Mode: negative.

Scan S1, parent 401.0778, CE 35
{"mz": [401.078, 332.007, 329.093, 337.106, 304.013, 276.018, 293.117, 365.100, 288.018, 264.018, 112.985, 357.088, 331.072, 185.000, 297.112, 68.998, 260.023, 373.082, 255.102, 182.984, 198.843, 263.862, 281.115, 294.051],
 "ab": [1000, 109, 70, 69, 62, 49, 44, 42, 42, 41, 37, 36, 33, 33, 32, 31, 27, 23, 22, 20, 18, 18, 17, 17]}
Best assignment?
Precursor loses CO to 373.082, HCl to 365.100, CO2 to 357.088. Fragment formulas: 337.106 C20H17O5-, 329.093 C19H18ClO3-, 293.117 C19H17O3-. Tentatively Mollicellin J, CC(C)=CCc1c(O)cc2c(c1C)OC(=O)c1c(C)c(Cl)c(O)c(C=O)c1O2 or a related isomer (C21H19ClO6, [M-H]-). It comes off at 1.7 min.

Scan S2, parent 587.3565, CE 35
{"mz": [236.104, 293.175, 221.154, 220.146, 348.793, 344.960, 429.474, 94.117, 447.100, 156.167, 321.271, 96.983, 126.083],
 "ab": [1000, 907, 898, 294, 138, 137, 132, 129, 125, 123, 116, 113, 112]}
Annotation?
Fragments: 293.175 C17H25O4-, 221.154 C14H21O2-. Tentative composition C34H51O8-. It comes off at 1.7 min.

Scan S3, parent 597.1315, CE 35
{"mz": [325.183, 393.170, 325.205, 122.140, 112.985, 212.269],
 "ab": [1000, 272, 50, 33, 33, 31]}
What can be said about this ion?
Candidate ion formulas, none certain: C24H29N4O10S2- 0.11. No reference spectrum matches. It comes off at 1.9 min.

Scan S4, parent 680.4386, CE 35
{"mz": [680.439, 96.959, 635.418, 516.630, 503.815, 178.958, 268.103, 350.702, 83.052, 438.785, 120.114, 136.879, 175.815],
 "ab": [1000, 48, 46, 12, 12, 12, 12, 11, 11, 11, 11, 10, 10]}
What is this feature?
Precursor loses CH3NO to 635.418. No confident formula. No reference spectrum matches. It comes off at 2.2 min.

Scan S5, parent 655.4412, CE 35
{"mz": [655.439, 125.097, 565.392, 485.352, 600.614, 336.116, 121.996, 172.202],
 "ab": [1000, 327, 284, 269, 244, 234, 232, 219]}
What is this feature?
Ion formula C36H63O10-; adduct and structure open. This scan alone may not settle the call. The spectrum may be mixed. It comes off at 2.3 min.

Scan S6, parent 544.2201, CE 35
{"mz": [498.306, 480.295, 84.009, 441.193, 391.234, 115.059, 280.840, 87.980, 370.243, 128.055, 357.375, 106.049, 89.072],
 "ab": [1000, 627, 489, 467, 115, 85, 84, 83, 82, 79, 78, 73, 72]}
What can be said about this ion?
No confident formula. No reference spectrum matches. It comes off at 2.5 min.

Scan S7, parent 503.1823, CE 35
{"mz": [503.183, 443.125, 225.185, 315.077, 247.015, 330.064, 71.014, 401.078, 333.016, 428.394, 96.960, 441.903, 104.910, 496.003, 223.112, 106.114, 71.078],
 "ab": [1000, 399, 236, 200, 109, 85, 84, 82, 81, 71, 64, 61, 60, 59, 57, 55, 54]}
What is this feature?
Candidate ion formulas, none certain: C28H27N2O7- 0.09. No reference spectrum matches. It comes off at 2.5 min.

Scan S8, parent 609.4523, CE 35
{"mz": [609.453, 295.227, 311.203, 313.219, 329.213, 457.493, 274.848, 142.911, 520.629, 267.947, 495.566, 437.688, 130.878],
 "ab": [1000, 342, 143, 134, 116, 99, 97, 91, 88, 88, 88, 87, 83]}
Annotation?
Candidate ion formulas, none certain: C32H66O8P- 0.48. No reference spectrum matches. It comes off at 2.6 min.

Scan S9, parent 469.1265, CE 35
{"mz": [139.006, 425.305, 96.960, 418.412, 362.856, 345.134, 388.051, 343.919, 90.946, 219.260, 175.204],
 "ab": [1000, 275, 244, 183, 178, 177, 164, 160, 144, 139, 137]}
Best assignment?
Candidate ion formulas, none certain: C20H25N2O9S- 0.10. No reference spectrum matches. It comes off at 2.8 min.

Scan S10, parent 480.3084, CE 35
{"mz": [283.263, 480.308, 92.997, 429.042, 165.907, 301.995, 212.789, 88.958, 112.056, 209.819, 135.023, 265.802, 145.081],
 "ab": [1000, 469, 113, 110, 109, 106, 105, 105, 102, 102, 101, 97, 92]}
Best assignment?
A weak lead: LPE 18:0, C23H48NO7P, [M-H]-. It comes off at 2.8 min.

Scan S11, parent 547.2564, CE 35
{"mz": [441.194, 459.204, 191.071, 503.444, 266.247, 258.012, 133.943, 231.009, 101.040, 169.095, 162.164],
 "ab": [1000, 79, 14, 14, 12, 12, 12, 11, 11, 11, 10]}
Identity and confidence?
Candidate ion formulas, none certain: C30H35N4O6- 0.09. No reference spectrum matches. It comes off at 3.2 min.

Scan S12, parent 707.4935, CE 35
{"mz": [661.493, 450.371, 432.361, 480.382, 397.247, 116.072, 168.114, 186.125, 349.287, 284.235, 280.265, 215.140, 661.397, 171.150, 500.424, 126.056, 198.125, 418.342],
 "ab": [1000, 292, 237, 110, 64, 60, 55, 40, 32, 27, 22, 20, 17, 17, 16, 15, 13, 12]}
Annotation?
Candidate ion formulas, none certain: C38H67N4O8- 0.09; C36H72N2O9P- 0.08. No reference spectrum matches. It comes off at 3.3 min.

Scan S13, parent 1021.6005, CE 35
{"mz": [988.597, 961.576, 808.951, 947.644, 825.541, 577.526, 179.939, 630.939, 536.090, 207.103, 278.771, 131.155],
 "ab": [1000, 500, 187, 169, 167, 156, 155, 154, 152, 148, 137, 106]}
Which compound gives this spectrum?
Precursor loses C2H4O2 to 961.576. No confident formula. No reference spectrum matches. It comes off at 3.4 min.

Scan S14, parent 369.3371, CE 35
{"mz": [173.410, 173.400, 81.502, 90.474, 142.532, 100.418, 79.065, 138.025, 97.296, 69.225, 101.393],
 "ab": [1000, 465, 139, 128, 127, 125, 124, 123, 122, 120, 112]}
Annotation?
Ion formula C23H45O3-; adduct and structure open. This scan alone may not settle the call. Much of the strong signal is not assigned to this ion. It comes off at 3.5 min.

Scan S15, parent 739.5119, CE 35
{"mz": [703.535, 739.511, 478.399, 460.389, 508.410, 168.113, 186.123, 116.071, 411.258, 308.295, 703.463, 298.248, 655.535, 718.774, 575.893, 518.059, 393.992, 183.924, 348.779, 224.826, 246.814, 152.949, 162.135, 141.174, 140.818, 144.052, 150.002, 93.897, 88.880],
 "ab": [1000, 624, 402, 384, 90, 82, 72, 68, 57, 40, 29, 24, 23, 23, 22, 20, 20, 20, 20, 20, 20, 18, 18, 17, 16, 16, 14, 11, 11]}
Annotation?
Precursor loses HCl to 703.535. No confident formula. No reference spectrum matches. It comes off at 4.1 min.

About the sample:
Organism or sample type: Homo sapiens
Acquired on: Obitrap ID-X Tribrid
Sample metadata: time: 219 days post-mortem; clinical group: deceased body donor; decomposition stage: Skeletonised; material: tibial bone; method: HILIC, negative ESI, metabolomics
Title: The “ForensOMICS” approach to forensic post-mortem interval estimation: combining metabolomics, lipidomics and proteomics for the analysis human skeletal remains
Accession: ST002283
